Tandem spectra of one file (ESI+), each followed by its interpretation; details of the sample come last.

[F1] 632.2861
m/z 162.023 intensité 13 [C5H8NO3S+]
m/z 179.049 intensité 30
m/z 233.059 intensité 12
m/z 321.152 intensité 15 [C18H25O3S+]
m/z 357.149 intensité 13
m/z 364.194 intensité 34 [C20H30NO3S+]
m/z 382.206 intensité 13 [C20H32NO4S+]
m/z 467.219 intensité 40 [C26H31N2O6+]
m/z 485.231 intensité 100 [C23H37N2O7S+]
m/z 557.255 intensité 14
Result: Tentative composition C28H46N3O11S+. (p = 0.56). Retention time: 5.4 min.

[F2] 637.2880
m/z 164.070 intensité 4
m/z 235.108 intensité 32 [C12H15N2O3+]
m/z 305.113 intensité 100 [C15H17N2O5+]
m/z 331.092 intensité 4 [C16H15N2O6+]
m/z 398.170 intensité 47 [C21H24N3O5+]
m/z 426.202 intensité 28 [C23H28N3O5+]
m/z 444.214 intensité 9 [C23H30N3O6+]
m/z 452.181 intensité 4 [C24H26N3O6+]
m/z 468.177 intensité 36 [C24H26N3O7+]
m/z 589.268 intensité 6 [C32H37N4O7+]
Result: Tentative composition C33H41N4O9+. A better scan would help confirm this. (p = 0.66). Retention time: 5.4 min.

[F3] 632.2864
m/z 162.022 intensité 24 [C5H8NO3S+]
m/z 179.048 intensité 48
m/z 233.060 intensité 22
m/z 289.179 intensité 18 [C18H25O3+]
m/z 297.127 intensité 19
m/z 321.152 intensité 19 [C18H25O3S+]
m/z 364.194 intensité 37 [C20H30NO3S+]
m/z 382.205 intensité 27 [C20H32NO4S+]
m/z 467.221 intensité 100 [C23H35N2O6S+]
m/z 485.233 intensité 46 [C23H37N2O7S+]
Result: Tentative composition C28H46N3O11S+. (p = 0.56). Retention time: 5.4 min.

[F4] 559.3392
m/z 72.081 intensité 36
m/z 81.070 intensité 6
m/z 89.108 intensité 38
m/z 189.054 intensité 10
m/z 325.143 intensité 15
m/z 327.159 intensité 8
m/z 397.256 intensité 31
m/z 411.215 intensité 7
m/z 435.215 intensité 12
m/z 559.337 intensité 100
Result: Small ions: 89.108 C4H13N2+, 81.070 C6H9+. No formula scored well. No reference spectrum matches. Retention time: 5.4 min.

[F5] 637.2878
m/z 164.071 intensité 7 [C9H10NO2+]
m/z 235.107 intensité 5 [C12H15N2O3+]
m/z 263.103 intensité 7 [C13H15N2O4+]
m/z 305.113 intensité 100 [C15H17N2O5+]
m/z 398.170 intensité 8
m/z 426.202 intensité 36 [C23H28N3O5+]
m/z 444.212 intensité 16 [C23H30N3O6+]
m/z 452.183 intensité 5 [C24H26N3O6+]
m/z 468.174 intensité 10
m/z 589.260 intensité 9
Result: Tentative composition C33H41N4O9+. A better scan would help confirm this. (p = 0.76). Retention time: 5.4 min.

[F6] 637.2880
m/z 164.070 intensité 11 [C9H10NO2+]
m/z 235.107 intensité 6 [C12H15N2O3+]
m/z 305.113 intensité 100 [C15H17N2O5+]
m/z 398.171 intensité 7 [C21H24N3O5+]
m/z 426.203 intensité 39 [C23H28N3O5+]
m/z 444.211 intensité 15 [C20H32N2O9+•]
m/z 452.181 intensité 5 [C24H26N3O6+]
m/z 468.176 intensité 8 [C24H26N3O7+]
m/z 470.192 intensité 5 [C24H28N3O7+]
m/z 589.265 intensité 10 [C32H37N4O7+]
Result: Tentative composition C33H41N4O9+. A better scan would help confirm this. (p = 0.68). Retention time: 5.4 min.

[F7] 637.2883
m/z 82.869 intensité 6
m/z 164.071 intensité 11 [C9H10NO2+]
m/z 263.101 intensité 11
m/z 305.113 intensité 100 [C15H17N2O5+]
m/z 398.168 intensité 12 [C18H26N2O8+•]
m/z 426.202 intensité 57 [C23H28N3O5+]
m/z 444.211 intensité 15 [C20H32N2O9+•]
m/z 468.177 intensité 13 [C24H26N3O7+]
m/z 589.266 intensité 14 [C32H37N4O7+]
m/z 607.274 intensité 7
Result: Tentative composition C33H41N4O9+. A better scan would help confirm this. (p = 0.67). Retention time: 5.4 min.

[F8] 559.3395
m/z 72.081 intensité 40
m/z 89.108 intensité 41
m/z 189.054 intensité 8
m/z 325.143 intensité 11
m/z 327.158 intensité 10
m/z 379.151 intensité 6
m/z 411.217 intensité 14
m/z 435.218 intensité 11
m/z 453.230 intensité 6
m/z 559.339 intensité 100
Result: Small ions: 89.108 C4H13N2+. No formula scored well. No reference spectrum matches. Retention time: 5.4 min.

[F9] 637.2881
m/z 164.071 intensité 22 [C9H10NO2+]
m/z 263.102 intensité 8
m/z 305.113 intensité 100 [C15H17N2O5+]
m/z 393.764 intensité 8
m/z 398.168 intensité 12
m/z 426.203 intensité 58 [C23H28N3O5+]
m/z 444.212 intensité 13 [C23H30N3O6+]
m/z 452.180 intensité 12 [C21H28N2O9+•]
m/z 470.191 intensité 11 [C24H28N3O7+]
m/z 589.264 intensité 21
Result: Likely formula C33H40N4O9 ([M+H]+, ion C33H41N4O9+). A better scan would help confirm this. (p = 0.76). Retention time: 5.4 min.

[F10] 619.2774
m/z 382.212 intensité 24 [C22H28N3O3+]
m/z 426.202 intensité 71 [C23H28N3O5+]
m/z 452.181 intensité 8 [C24H26N3O6+]
m/z 456.213 intensité 100 [C24H30N3O6+]
m/z 482.191 intensité 12 [C25H28N3O7+]
m/z 589.268 intensité 9
m/z 619.276 intensité 30 [C33H39N4O8+ precursor]
Result: Tentative composition C33H39N4O8+. A better scan would help confirm this. (p = 0.67). Retention time: 5.4 min.

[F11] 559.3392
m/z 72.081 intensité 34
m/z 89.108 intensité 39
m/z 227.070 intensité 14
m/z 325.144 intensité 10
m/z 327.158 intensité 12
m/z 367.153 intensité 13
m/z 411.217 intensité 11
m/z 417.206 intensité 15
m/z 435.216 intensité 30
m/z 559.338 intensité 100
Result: Small ions: 89.108 C4H13N2+. No formula scored well. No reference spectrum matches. Retention time: 5.4 min.

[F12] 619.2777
m/z 382.212 intensité 21 [C22H28N3O3+]
m/z 426.202 intensité 70 [C23H28N3O5+]
m/z 452.180 intensité 8
m/z 456.213 intensité 100 [C24H30N3O6+]
m/z 482.192 intensité 13 [C25H28N3O7+]
m/z 589.265 intensité 9 [C32H37N4O7+]
m/z 619.276 intensité 29 [C33H39N4O8+ precursor]
Result: Tentative composition C33H39N4O8+. A better scan would help confirm this. (p = 0.64). Retention time: 5.5 min.

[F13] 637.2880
m/z 122.097 intensité 12 [C8H12N+]
m/z 164.071 intensité 8 [C9H10NO2+]
m/z 263.103 intensité 10 [C13H15N2O4+]
m/z 305.113 intensité 100 [C15H17N2O5+]
m/z 315.132 intensité 7
m/z 426.203 intensité 47 [C23H28N3O5+]
m/z 444.213 intensité 16 [C23H30N3O6+]
m/z 452.180 intensité 8
m/z 468.170 intensité 7
m/z 589.265 intensité 14 [C32H37N4O7+]
Result: Likely formula C33H40N4O9 ([M+H]+, ion C33H41N4O9+). Likely class: Tetrapyrroles and derivatives. A better scan would help confirm this. (p = 0.80). Retention time: 5.5 min.

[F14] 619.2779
m/z 382.212 intensité 23 [C22H28N3O3+]
m/z 408.191 intensité 2
m/z 426.202 intensité 70 [C23H28N3O5+]
m/z 452.181 intensité 7 [C24H26N3O6+]
m/z 456.213 intensité 100 [C24H30N3O6+]
m/z 482.191 intensité 14 [C25H28N3O7+]
m/z 589.266 intensité 8 [C32H37N4O7+]
m/z 619.276 intensité 31 [C33H39N4O8+ precursor]
Result: Tentative composition C33H39N4O8+. A better scan would help confirm this. (p = 0.69). Retention time: 5.5 min.

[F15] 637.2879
m/z 164.071 intensité 6 [C9H10NO2+]
m/z 263.103 intensité 5 [C13H15N2O4+]
m/z 305.113 intensité 100 [C15H17N2O5+]
m/z 426.202 intensité 47 [C23H28N3O5+]
m/z 444.213 intensité 20 [C23H30N3O6+]
m/z 452.185 intensité 4
m/z 456.212 intensité 6 [C24H30N3O6+]
m/z 468.178 intensité 7 [C24H26N3O7+]
m/z 589.264 intensité 12
m/z 607.275 intensité 4 [C32H39N4O8+]
Result: Likely formula C33H40N4O9 ([M+H]+, ion C33H41N4O9+). Likely class: Tetrapyrroles and derivatives. A better scan would help confirm this. (p = 0.78). Retention time: 5.5 min.

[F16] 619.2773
m/z 164.070 intensité 2
m/z 382.212 intensité 24 [C22H28N3O3+]
m/z 408.191 intensité 2
m/z 426.202 intensité 71 [C23H28N3O5+]
m/z 452.182 intensité 7 [C24H26N3O6+]
m/z 456.213 intensité 100 [C24H30N3O6+]
m/z 482.193 intensité 12 [C25H28N3O7+]
m/z 589.265 intensité 10 [C32H37N4O7+]
m/z 619.276 intensité 32 [C33H39N4O8+ precursor]
Result: Tentative composition C33H39N4O8+. A better scan would help confirm this. (p = 0.69). Retention time: 5.5 min.

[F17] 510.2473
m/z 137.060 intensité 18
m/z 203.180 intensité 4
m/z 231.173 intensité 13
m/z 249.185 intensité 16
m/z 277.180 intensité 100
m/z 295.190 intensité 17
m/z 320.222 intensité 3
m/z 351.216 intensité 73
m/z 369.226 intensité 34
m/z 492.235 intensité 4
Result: Ranked ion formulas (unconfirmed): C27H37NNaO7+ (score 0.08, explains 83%). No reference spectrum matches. Retention time: 5.5 min.

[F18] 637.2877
m/z 164.070 intensité 19 [C9H10NO2+]
m/z 305.113 intensité 100 [C15H17N2O5+]
m/z 426.203 intensité 44 [C23H28N3O5+]
m/z 444.213 intensité 18 [C23H30N3O6+]
m/z 452.181 intensité 8 [C24H26N3O6+]
m/z 463.221 intensité 5
m/z 468.177 intensité 14 [C24H26N3O7+]
m/z 589.264 intensité 14
m/z 607.273 intensité 5
m/z 637.294 intensité 6 [C33H41N4O9+ precursor]
Result: Likely formula C33H40N4O9 ([M+H]+, ion C33H41N4O9+). Likely class: Tetrapyrroles and derivatives. A better scan would help confirm this. (p = 0.81). Retention time: 5.5 min.

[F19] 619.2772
m/z 382.212 intensité 29 [C22H28N3O3+]
m/z 408.191 intensité 2
m/z 426.202 intensité 71 [C23H28N3O5+]
m/z 452.181 intensité 6 [C24H26N3O6+]
m/z 456.213 intensité 100 [C24H30N3O6+]
m/z 482.192 intensité 9 [C25H28N3O7+]
m/z 589.265 intensité 10 [C32H37N4O7+]
m/z 619.276 intensité 34 [C33H39N4O8+ precursor]
Result: Tentative composition C33H39N4O8+. A better scan would help confirm this. (p = 0.70). Retention time: 5.5 min.

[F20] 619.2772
m/z 382.212 intensité 27 [C22H28N3O3+]
m/z 408.194 intensité 2
m/z 426.202 intensité 65 [C23H28N3O5+]
m/z 452.181 intensité 6 [C24H26N3O6+]
m/z 456.213 intensité 100 [C24H30N3O6+]
m/z 482.192 intensité 9 [C25H28N3O7+]
m/z 589.265 intensité 11 [C32H37N4O7+]
m/z 619.276 intensité 32 [C33H39N4O8+ precursor]
Result: Tentative composition C33H39N4O8+. A better scan would help confirm this. (p = 0.72). Retention time: 5.5 min.

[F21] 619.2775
m/z 156.119 intensité 4
m/z 382.213 intensité 30 [C22H28N3O3+]
m/z 423.960 intensité 3
m/z 426.203 intensité 73 [C23H28N3O5+]
m/z 452.182 intensité 9 [C24H26N3O6+]
m/z 456.213 intensité 100 [C24H30N3O6+]
m/z 482.194 intensité 14
m/z 583.662 intensité 4
m/z 589.265 intensité 19 [C32H37N4O7+]
m/z 619.274 intensité 53 [C33H39N4O8+ precursor]
Result: Tentative composition C33H39N4O8+. A better scan would help confirm this. (p = 0.66). Retention time: 5.5 min.

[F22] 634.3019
m/z 179.048 intensité 24
m/z 233.059 intensité 14
m/z 291.196 intensité 13 [C18H27O3+]
m/z 323.168 intensité 19 [C18H27O3S+]
m/z 357.147 intensité 29
m/z 366.209 intensité 33 [C20H32NO3S+]
m/z 384.222 intensité 9
m/z 469.236 intensité 23 [C23H37N2O6S+]
m/z 487.247 intensité 100 [C23H39N2O7S+]
m/z 559.269 intensité 13 [C26H43N2O9S+]
Result: Likely formula C28H47N3O11S ([M+H]+, ion C28H48N3O11S+). Likely class: Carboxylic acids and derivatives. (p = 0.80). Retention time: 5.5 min.

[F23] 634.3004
m/z 179.047 intensité 24
m/z 323.168 intensité 20 [C18H27O3S+]
m/z 357.147 intensité 21
m/z 366.209 intensité 30
m/z 466.196 intensité 21
m/z 467.201 intensité 62
m/z 469.235 intensité 33
m/z 487.247 intensité 100 [C23H39N2O7S+]
m/z 497.211 intensité 31
m/z 634.296 intensité 49 [C28H48N3O11S+ precursor]
Result: Likely formula C28H47N3O11S ([M+H]+, ion C28H48N3O11S+). Likely class: Carboxylic acids and derivatives. (p = 0.77). Retention time: 5.6 min.

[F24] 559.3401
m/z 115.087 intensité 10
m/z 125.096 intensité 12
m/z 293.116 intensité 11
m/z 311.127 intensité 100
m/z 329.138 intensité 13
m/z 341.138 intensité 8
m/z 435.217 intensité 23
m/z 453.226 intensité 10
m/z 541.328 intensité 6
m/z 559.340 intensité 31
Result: Small ions: 125.096 C8H13O+. Ranked ion formulas (unconfirmed): C34H48NaO5+ (score 0.13, explains 74%). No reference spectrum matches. Retention time: 5.6 min.

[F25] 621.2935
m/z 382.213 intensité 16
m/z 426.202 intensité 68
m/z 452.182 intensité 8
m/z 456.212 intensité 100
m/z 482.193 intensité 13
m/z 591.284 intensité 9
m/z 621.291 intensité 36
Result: Tentative composition C28H46NO14+. The selected precursor is its M+1 isotope peak. Retention time: 5.6 min.

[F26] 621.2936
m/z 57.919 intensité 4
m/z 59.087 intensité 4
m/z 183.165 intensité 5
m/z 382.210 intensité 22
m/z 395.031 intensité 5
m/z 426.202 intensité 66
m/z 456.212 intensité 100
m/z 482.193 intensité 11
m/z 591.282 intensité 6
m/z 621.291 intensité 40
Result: Tentative composition C28H46NO14+. The selected precursor is its M+1 isotope peak. Retention time: 5.6 min.

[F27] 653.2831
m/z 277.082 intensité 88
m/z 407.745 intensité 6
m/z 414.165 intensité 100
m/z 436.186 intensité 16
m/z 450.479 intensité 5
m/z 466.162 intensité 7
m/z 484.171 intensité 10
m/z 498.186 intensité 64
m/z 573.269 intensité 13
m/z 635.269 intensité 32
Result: No formula scored well. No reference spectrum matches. Retention time: 5.6 min.

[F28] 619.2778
m/z 235.107 intensité 28 [C12H15N2O3+]
m/z 382.211 intensité 16
m/z 398.171 intensité 13 [C21H24N3O5+]
m/z 408.192 intensité 36 [C23H26N3O4+]
m/z 426.202 intensité 61 [C23H28N3O5+]
m/z 452.182 intensité 6 [C24H26N3O6+]
m/z 456.213 intensité 100 [C24H30N3O6+]
m/z 482.191 intensité 7 [C25H28N3O7+]
m/z 589.265 intensité 7 [C32H37N4O7+]
m/z 619.275 intensité 40 [C33H39N4O8+ precursor]
Result: Tentative composition C33H39N4O8+. A better scan would help confirm this. (p = 0.73). Retention time: 5.6 min.

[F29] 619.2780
m/z 235.107 intensité 10 [C12H15N2O3+]
m/z 329.111 intensité 5
m/z 382.212 intensité 26 [C22H28N3O3+]
m/z 408.192 intensité 17 [C23H26N3O4+]
m/z 426.201 intensité 79 [C20H30N2O8+•]
m/z 452.181 intensité 12 [C24H26N3O6+]
m/z 456.212 intensité 100 [C24H30N3O6+]
m/z 482.193 intensité 14 [C25H28N3O7+]
m/z 589.267 intensité 27 [C32H37N4O7+]
m/z 619.274 intensité 49 [C33H39N4O8+ precursor]
Result: Likely formula C33H38N4O8 ([M+H]+, ion C33H39N4O8+). A better scan would help confirm this. (p = 0.70). Retention time: 5.6 min.

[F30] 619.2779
m/z 171.100 intensité 7
m/z 321.224 intensité 7
m/z 329.114 intensité 12 [C17H17N2O5+]
m/z 382.213 intensité 24 [C22H28N3O3+]
m/z 426.202 intensité 90 [C23H28N3O5+]
m/z 452.179 intensité 14
m/z 456.212 intensité 100 [C24H30N3O6+]
m/z 482.192 intensité 19 [C25H28N3O7+]
m/z 589.269 intensité 28
m/z 619.278 intensité 47 [C33H39N4O8+ precursor]
Result: Likely formula C33H38N4O8 ([M+H]+, ion C33H39N4O8+). A better scan would help confirm this. (p = 0.71). Retention time: 5.7 min.

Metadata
Species: Dioon edule
MS platform: Orbitrap Fusion
Study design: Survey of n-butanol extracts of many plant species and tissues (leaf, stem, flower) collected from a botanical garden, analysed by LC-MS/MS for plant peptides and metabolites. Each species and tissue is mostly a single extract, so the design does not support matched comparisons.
Material: stem
Setting: botanical garden, adult live plants
Title: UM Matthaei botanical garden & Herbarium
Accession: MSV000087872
